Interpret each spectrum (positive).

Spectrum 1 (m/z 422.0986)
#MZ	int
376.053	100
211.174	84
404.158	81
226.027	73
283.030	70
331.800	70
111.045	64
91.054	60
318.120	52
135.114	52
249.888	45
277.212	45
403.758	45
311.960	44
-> Small ions: 111.045 C6H7O2+. No formula scored well. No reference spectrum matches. RT 518 s.

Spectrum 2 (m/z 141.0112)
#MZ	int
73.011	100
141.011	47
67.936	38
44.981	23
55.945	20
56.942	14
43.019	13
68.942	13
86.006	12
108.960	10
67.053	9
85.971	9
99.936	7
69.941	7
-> No formula scored well. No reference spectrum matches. RT 521 s.

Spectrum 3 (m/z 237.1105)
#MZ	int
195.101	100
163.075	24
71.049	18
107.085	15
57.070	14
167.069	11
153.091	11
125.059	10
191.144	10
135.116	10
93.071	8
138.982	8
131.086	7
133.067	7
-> Best ion formula, uncertain: C13H17O4+. The call may need more than this one scan. Estimated probability 0.58. RT 524 s.
Peak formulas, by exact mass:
m/z 57.070 C4H9+
m/z 71.049 C4H7O+
m/z 107.085 C8H11+
m/z 125.059 C7H9O2+
m/z 131.086 C10H11+
m/z 135.116 C10H15+
m/z 153.091 C9H13O2+ loss of C4H4O2
m/z 163.075 C10H11O2+ loss of C3H6O2
m/z 167.069 C9H11O3+ loss of C4H6O
m/z 195.101 C11H15O3+ loss of C2H2O

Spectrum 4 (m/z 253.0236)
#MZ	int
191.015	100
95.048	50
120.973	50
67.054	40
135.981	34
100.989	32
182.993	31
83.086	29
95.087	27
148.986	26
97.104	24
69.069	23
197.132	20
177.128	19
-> No formula scored well. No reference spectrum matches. RT 524 s.

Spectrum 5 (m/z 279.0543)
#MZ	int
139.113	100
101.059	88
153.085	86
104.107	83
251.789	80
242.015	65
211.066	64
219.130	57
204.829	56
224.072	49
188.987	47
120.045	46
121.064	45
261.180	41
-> Small ions: 139.113 C9H15O+. No formula scored well. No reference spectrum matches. RT 526 s.

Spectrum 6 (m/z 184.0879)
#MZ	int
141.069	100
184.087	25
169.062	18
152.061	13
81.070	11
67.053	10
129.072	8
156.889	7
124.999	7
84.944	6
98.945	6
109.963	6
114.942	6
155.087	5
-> C11H10N3+; most likely C11H9N3 as [M+H]+. No structure assigned. RT 528 s.

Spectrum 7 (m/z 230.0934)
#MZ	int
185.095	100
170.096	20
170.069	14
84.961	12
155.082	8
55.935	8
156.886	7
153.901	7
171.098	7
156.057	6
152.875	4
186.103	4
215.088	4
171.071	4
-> Candidate ion formulas, none certain: C12H12N3O2+, score 0.22. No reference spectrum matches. RT 528 s.

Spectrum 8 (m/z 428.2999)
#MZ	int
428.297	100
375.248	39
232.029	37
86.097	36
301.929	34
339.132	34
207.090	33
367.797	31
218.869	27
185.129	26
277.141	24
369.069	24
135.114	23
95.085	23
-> Small ions: 95.085 C7H11+, 86.097 C5H12N+. Often a marker: 86.097 (leucine or isoleucine immonium); isomers are possible. No formula scored well. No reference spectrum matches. RT 531 s.

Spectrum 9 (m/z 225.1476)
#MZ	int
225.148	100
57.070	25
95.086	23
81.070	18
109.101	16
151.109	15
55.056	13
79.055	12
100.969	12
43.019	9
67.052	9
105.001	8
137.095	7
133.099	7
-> Best ion formula, uncertain: C13H21O3+. The call may need more than this one scan. Estimated probability 0.59. RT 533 s.
Peak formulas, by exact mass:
m/z 57.070 C4H9+
m/z 79.055 C6H7+
m/z 81.070 C6H9+
m/z 95.086 C7H11+
m/z 109.101 C8H13+
m/z 225.148 C13H21O3+ (precursor)

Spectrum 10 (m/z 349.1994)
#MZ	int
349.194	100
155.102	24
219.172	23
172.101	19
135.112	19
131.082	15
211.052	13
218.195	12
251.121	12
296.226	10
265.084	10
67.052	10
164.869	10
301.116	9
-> Small ions: 135.112 C5H15N2O2+. No formula scored well. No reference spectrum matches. RT 534 s.

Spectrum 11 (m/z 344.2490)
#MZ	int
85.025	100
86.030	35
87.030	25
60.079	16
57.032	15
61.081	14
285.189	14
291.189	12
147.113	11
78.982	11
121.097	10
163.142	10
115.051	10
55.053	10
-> Small ions: 55.053 C4H7+. No formula scored well. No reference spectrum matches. RT 535 s.

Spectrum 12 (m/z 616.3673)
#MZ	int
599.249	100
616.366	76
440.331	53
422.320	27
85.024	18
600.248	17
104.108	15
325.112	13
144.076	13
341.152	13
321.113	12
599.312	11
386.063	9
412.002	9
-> Precursor loses C6H8O6 to 440.331. Small ions: 144.076 C5H10N3O2+, 104.108 C5H14NO+. Often a marker: 104.108 (choline); isomers are possible. No formula scored well. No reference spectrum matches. RT 537 s.

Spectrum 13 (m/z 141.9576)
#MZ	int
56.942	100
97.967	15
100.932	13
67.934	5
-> Reads as inorganic or metal-containing ion. Estimated probability 0.80. RT 538 s.

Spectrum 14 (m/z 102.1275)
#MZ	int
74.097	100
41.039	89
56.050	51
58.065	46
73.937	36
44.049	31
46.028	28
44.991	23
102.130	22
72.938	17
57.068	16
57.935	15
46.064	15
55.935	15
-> C6H16N+; most likely C6H15N as [M+H]+. No structure assigned. Likely class: Organonitrogen compounds. Estimated probability 0.87. RT 541 s.
Peak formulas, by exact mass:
m/z 41.039 C3H5+ loss of C3H11N
m/z 44.049 C2H6N+ loss of C4H10
m/z 46.064 C2H8N+ loss of C4H8
m/z 58.065 C3H8N+ loss of C3H8
m/z 74.097 C4H12N+ loss of C2H4
Chance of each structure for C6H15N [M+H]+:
Triethylamine, CCN(CC)CC, p=0.39
hexylamine, CCCCCCN, p=0.34
N,N-dimethylbutylamine, CCCCN(C)C, p=0.04
other, p=0.23

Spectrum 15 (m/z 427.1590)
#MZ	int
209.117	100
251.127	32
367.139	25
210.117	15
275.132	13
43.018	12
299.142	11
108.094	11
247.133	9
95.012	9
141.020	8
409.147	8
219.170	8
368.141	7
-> Best ion formula, uncertain: C20H27O10+. Estimated probability 0.63. RT 541 s.
Peak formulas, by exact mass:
m/z 43.018 C2H3O+
m/z 95.012 C5H3O2+
m/z 209.117 C12H17O3+
m/z 247.133 C15H19O3+
m/z 251.127 C14H19O4+
m/z 367.139 C18H23O8+ loss of C2H4O2
m/z 409.147 C20H25O9+ loss of H2O

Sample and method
Organism: Homo sapiens
Instrument: 6545 Q-TOF LC/MS
Run details: method: reversed-phase LC; dose: 5 uL injection
Data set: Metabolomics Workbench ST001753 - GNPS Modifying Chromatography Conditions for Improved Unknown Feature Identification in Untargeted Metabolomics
